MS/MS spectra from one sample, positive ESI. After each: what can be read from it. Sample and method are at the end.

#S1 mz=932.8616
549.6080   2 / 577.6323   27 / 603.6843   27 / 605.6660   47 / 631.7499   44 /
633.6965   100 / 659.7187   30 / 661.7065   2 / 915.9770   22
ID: Ion formula probably C59H114NO6+. It comes off at 29.5 min.

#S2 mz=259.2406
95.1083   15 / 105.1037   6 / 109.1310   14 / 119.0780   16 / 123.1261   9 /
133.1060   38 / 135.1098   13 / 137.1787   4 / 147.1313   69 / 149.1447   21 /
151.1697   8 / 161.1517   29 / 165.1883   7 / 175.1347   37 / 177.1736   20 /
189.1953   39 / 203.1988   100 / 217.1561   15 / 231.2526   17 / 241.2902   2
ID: Ion formula C19H31+; adduct and structure open. This scan alone may not settle the call. Some main peaks are unassigned, so the spectrum may be mixed. It comes off at 29.4 min.

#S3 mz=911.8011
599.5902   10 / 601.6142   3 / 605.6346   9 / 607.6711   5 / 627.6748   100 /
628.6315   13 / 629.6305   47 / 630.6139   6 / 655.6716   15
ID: C57H108NaO6+; most likely C57H108O6 as [M+Na]+. No structure assigned. This scan alone may not settle the call. It comes off at 29.5 min.

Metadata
Sample origin: Homo sapiens
Instrument: LTQ Velos ETD
Run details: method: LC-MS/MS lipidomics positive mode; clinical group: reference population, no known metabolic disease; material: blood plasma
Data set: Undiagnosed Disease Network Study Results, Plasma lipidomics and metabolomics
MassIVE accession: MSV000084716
